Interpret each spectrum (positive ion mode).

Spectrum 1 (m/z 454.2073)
62.0609	0.26;
69.9359	0.03;
79.0549	0.03;
91.0548	0.20 C7H7+;
105.0703	0.08 C8H9+;
119.0495	0.27 C8H7O+;
123.0445	0.07 C7H7O2+;
123.0811	0.04 C8H11O+;
133.0651	0.07 C9H9O+;
135.0444	0.04;
139.0392	0.11 C7H7O3+;
147.0442	0.60 C9H7O2+;
151.0755	0.19 C9H11O2+;
153.0547	0.16 C8H9O3+;
161.0600	0.03;
163.0392	0.05 C9H7O3+;
165.0549	0.03;
167.0709	0.05 C9H11O3+;
177.0542	0.05 C10H9O3+;
179.0704	1.00 C10H11O3+;
195.0655	0.03;
197.0810	0.20 C10H13O4+
Annotation: Ion formula probably C22H32NO9+. (p = 0.59). CE 27.5.

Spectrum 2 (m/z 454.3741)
55.0551	0.03;
57.0708	0.41 C4H9+;
69.0707	0.02;
71.0864	0.26 C5H11+;
73.0656	0.06 C4H9O+;
85.1019	0.21 C6H13+;
87.0445	0.04;
89.0604	1.00 C4H9O2+;
97.1017	0.02;
99.1172	0.04 C7H15+;
107.0708	0.02;
133.0862	0.49 C6H13O3+;
155.1795	0.04;
177.1123	0.18 C8H17O4+;
195.1226	0.02;
199.2056	0.04;
221.1392	0.02;
243.2321	0.08 C15H31O2+;
283.1760	0.13 C12H27O7+;
287.2579	0.03;
393.3193	0.02;
437.3476	0.15 C23H49O7+
Annotation: [M+NH4]+ of C23H48O7; a weak lead is CCCCCCCCCCCOCCOCCOCCOCCOCCOCCO or something close to it. Class: Organooxygen compounds. (p = 0.67). CE 27.5.
Candidates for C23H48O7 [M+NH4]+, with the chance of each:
  CCCCCCCCCCCOCCOCCOCCOCCOCCOCCO: 0.67
  not listed: 0.33

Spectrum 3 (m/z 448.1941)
105.0338	0.02;
111.0558	0.07 C5H7N2O+;
120.0448	0.14 C7H6NO+;
126.0665	0.11 C5H8N3O+;
132.0447	0.24 C8H6NO+;
134.0602	0.10 C8H8NO+;
151.0615	0.10 C6H7N4O+;
168.0880	0.03;
202.0977	0.15 C11H12N3O+;
216.1139	0.04 C12H14N3O+;
230.0925	0.11 C12H12N3O2+;
232.1079	0.05 C12H14N3O2+;
242.0927	0.05 C13H12N3O2+;
257.1036	0.05 C13H13N4O2+;
259.1192	0.85 C13H15N4O2+;
277.1306	0.03;
284.1144	0.12 C14H14N5O2+;
301.1411	0.10 C14H17N6O2+;
302.1249	0.34 C14H16N5O3+;
319.1505	0.03;
406.1723	0.15 C18H24N5O6+;
448.1945	1.00 C19H26N7O6+ precursor
Annotation: Tentatively NC1=NC2NCC(CNc3ccc(C(=O)NC(CCC(=O)O)C(=O)O)cc3)NC2C(=O)N1 (C19H25N7O6, [M+H]+). (p = 0.58). CE 27.5.
Candidates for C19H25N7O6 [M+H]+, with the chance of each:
  NC1=NC2NCC(CNc3ccc(C(=O)NC(CCC(=O)O)C(=O)O)cc3)NC2C(=O)N1: 0.58
  not listed: 0.42

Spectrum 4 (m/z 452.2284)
91.0548	0.17 C7H7+;
103.0546	0.21 C8H7+;
106.0417	0.11 C7H6O+•;
107.0497	0.40 C7H7O+;
121.0651	0.19 C8H9O+;
131.0493	0.19 C9H7O+;
135.0806	0.09 C9H11O+;
137.0595	0.09 C8H9O2+;
149.0599	0.21 C9H9O2+;
161.0600	0.82 C10H9O2+;
161.0961	0.20 C11H13O+;
163.0754	0.45 C10H11O2+;
167.0705	0.49 C9H11O3+;
177.0547	0.16 C10H9O3+;
180.0779	0.15 C10H12O3+•;
181.0862	0.29 C10H13O3+;
189.0910	0.62 C12H13O2+;
191.0703	0.24 C11H11O3+;
192.0782	0.15 C11H12O3+•;
207.1017	1.00 C12H15O3+;
209.0811	0.34 C11H13O4+;
361.1645	0.24 C20H25O6+
Annotation: C23H34NO8+; most likely C23H30O8 as [M+NH4]+. No structure assigned. (p = 0.71). CE 27.5.

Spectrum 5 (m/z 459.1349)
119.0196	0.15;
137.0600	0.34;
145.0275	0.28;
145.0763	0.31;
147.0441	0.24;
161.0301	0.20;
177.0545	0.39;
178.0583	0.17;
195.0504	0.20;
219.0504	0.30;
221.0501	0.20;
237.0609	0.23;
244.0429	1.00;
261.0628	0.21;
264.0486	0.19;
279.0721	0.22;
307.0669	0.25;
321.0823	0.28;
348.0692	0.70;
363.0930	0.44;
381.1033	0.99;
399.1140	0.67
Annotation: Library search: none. Formula: undetermined. Precursor loses C2H4O2 to 399.1140, C6H12O6 to 279.0721. Low-mass fragments fit 145.0763 C9H9N2+, 137.0600 C8H9O2+. CE 27.5.

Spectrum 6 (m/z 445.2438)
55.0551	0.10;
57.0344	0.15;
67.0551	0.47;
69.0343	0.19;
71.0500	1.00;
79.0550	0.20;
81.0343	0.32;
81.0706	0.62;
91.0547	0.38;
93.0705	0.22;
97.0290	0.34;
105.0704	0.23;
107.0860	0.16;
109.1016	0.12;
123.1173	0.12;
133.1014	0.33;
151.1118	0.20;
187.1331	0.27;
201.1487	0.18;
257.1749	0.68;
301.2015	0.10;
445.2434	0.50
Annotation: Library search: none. Formula: undetermined. Low-mass fragments fit 151.1118 C10H15O+, 133.1014 C10H13+, 123.1173 C9H15+, 109.1016 C8H13+, 107.0860 C8H11+, 105.0704 C8H9+, 97.0290 C5H5O2+, 93.0705 C7H9+, 91.0547 C7H7+. Commonly read as 91.0547 (benzyl or tropylium), though other structures fit. CE 27.5.

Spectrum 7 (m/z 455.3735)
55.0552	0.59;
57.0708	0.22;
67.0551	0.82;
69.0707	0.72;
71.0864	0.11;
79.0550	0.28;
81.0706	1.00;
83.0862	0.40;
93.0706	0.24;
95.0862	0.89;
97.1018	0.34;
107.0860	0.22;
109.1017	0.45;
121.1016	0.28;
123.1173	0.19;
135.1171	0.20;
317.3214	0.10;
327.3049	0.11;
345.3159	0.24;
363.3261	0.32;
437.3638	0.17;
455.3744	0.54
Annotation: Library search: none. Formula: undetermined. Precursor loses H2O to 437.3638. Low-mass fragments fit 135.1171 C10H15+, 123.1173 C9H15+, 121.1016 C9H13+, 109.1017 C8H13+, 107.0860 C8H11+, 97.1018 C7H13+, 95.0862 C7H11+. CE 27.5.

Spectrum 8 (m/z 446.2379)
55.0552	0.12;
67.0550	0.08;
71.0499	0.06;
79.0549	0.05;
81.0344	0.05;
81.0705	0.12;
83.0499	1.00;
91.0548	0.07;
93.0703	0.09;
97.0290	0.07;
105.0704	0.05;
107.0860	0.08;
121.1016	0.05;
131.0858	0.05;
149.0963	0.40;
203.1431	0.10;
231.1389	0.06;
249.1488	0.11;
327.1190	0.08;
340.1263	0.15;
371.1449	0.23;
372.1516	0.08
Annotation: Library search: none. Formula: undetermined. Low-mass fragments fit 149.0963 C10H13O+, 131.0858 C10H11+, 121.1016 C9H13+, 107.0860 C8H11+, 105.0704 C8H9+, 97.0290 C5H5O2+, 93.0703 C7H9+, 91.0548 C7H7+, 81.0705 C6H9+. CE 27.5.

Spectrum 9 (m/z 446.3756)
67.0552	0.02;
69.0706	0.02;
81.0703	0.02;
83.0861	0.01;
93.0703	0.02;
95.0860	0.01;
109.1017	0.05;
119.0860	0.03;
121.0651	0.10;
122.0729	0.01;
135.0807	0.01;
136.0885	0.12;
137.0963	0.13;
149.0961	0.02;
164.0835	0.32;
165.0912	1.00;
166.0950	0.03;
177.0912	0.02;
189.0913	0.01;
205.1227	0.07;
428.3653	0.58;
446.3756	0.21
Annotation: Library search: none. Formula candidates: C25H53NO3P+ (89% of fragment height); C27H48N3O2+ (89% of fragment height). Precursor loses H2O to 428.3653. Low-mass fragments fit 137.0963 C9H13O+, 121.0651 C8H9O+. CE 27.5.

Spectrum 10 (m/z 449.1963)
55.0552	0.19 C4H7+;
67.0551	0.39 C5H7+;
69.0706	0.14 C5H9+;
79.0550	0.33 C6H7+;
81.0343	0.16 C5H5O+;
81.0706	0.49 C6H9+;
91.0549	0.33 C7H7+;
93.0706	0.31 C7H9+;
95.0498	0.26 C6H7O+;
95.0862	0.24 C7H11+;
105.0704	0.27 C8H9+;
107.0860	0.22 C8H11+;
117.0700	0.14 C9H9+;
119.0860	0.22 C9H11+;
121.1016	0.12 C9H13+;
131.0859	0.14 C10H11+;
139.0391	0.74 C7H7O3+;
147.1171	0.15 C11H15+;
163.0392	1.00 C9H7O3+;
313.1069	0.19 C18H17O5+;
357.2426	0.32;
431.2787	0.27
Annotation: Ion formula probably C27H29O6+. (p = 0.79). CE 27.5.

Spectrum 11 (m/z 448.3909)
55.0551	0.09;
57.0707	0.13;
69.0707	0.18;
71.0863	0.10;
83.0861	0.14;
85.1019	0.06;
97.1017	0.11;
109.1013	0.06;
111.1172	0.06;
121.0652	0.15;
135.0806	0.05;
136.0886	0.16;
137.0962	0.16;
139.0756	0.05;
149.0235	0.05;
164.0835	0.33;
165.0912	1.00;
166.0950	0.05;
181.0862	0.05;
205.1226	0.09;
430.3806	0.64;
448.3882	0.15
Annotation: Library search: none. Formula candidates: C27H50N3O2+ (72% of fragment height). If right, neutral C27H49N3O2, [M+H]+. If C27H50N3O2+: main product ions: 430.3806 C27H48N3O+, 205.1226 C13H17O2+, 165.0912 C10H13O2+, 139.0756 C8H11O2+, 137.0962 C9H13O+, 135.0806 C9H11O+, 121.0652 C8H9O+, 111.1172 C8H15+, 109.1013 C8H13+, 97.1017 C7H13+, 85.1019 C6H13+, 83.0861 C6H11+, 71.0863 C5H11+, 69.0707 C5H9+, 57.0707 C4H9+, 55.0551 C4H7+. Precursor loses H2O to 430.3806. CE 27.5.

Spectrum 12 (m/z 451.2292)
61.0293	0.08 C2H5O2+;
69.0344	0.12 C4H5O+;
71.0499	0.06 C4H7O+;
81.0453	0.09 C4H5N2+;
81.0705	0.11 C6H9+;
85.0292	0.14 C4H5O2+;
95.0610	0.15 C5H7N2+;
97.0291	0.07 C5H5O2+;
111.0557	0.44 C5H7N2O+;
116.0708	0.05 C5H10NO2+;
123.0556	0.39 C6H7N2O+;
141.0659	0.73 C6H9N2O2+;
163.1231	0.05 C10H15N2+;
185.0123	0.05;
209.1286	0.08 C11H17N2O2+;
221.1286	0.16 C12H17N2O2+;
239.1396	0.24 C12H19N2O3+;
241.1545	0.13 C12H21N2O3+;
271.1654	1.00 C13H23N2O4+;
289.1759	0.30 C13H25N2O5+;
433.2186	0.29 C19H33N2O9+;
451.2294	0.36 C19H35N2O10+ precursor
Annotation: C19H35N2O10+; most likely C19H34N2O10 as [M+H]+. No structure assigned. (p = 0.76). CE 27.5.

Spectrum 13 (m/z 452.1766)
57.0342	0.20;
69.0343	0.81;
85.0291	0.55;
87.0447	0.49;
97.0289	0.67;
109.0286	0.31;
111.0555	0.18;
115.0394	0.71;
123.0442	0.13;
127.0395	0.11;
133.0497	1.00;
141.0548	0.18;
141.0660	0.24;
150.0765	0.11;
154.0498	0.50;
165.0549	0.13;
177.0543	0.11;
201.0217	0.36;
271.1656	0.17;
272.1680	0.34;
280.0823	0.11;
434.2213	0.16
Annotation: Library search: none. Formula: undetermined. Low-mass fragments fit 154.0498 C7H8NO3+, 150.0765 C5H12NO4+, 141.0660 C6H9N2O2+, 141.0548 C7H9O3+, 133.0497 C5H9O4+, 127.0395 C6H7O3+, 123.0442 C7H7O2+, 115.0394 C5H7O3+, 111.0555 C5H7N2O+, 109.0286 C6H5O2+, 97.0289 C5H5O2+, 87.0447 C4H7O2+, 85.0291 C4H5O2+. CE 27.5.

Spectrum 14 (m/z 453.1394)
69.0343	0.05 C4H5O+;
85.0291	0.18 C4H5O2+;
97.0289	0.05 C5H5O2+;
119.0494	0.05 C8H7O+;
121.0651	0.04 C8H9O+;
123.0444	0.65 C7H7O2+;
127.0391	0.05 C6H7O3+;
135.0440	0.05 C8H7O2+;
139.0392	1.00 C7H7O3+;
147.0443	0.17 C9H7O2+;
151.0392	0.08 C8H7O3+;
154.0500	0.06;
161.0601	0.04;
163.0391	0.13 C9H7O3+;
165.0548	0.15 C9H9O3+;
177.0548	0.04;
181.0494	0.05 C9H9O4+;
205.0490	0.05 C11H9O4+;
247.0607	0.06 C13H11O5+;
273.0757	0.08 C15H13O5+;
291.0864	0.17 C15H15O6+;
301.0357	0.04
Annotation: [M+H]+ of C21H24O11; a weak lead is Catechin 7-O-glucopyranoside, OCC1OC(Oc2cc(O)c3c(c2)OC(c2ccc(O)c(O)c2)C(O)C3)C(O)C(O)C1O or something close to it. (p = 0.52). CE 27.5.
Candidates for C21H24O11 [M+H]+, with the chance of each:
  Catechin 7-O-glucopyranoside, OCC1OC(Oc2cc(O)c3c(c2)OC(c2ccc(O)c(O)c2)C(O)C3)C(O)C(O)C1O: 0.09
  Catechin-5-O-glucoside, OCC1OC(Oc2cc(O)cc3c2CC(O)C(c2ccc(O)c(O)c2)O3)C(O)C(O)C1O: 0.05
  not listed: 0.86

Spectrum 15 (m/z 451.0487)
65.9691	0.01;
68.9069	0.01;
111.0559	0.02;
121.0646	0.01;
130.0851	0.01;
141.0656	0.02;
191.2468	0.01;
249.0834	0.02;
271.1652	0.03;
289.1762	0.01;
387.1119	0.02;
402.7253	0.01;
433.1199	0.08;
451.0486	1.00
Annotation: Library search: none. Formula: undetermined. Low-mass fragments fit 141.0656 C6H9N2O2+, 121.0646 C8H9O+, 111.0559 C5H7N2O+. CE 27.5.

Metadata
Source given for the study: Saraca dives
MS platform: Q Exactive
Project: Reference metabolome of Saraca dives, several tissues, redundant spectra removed
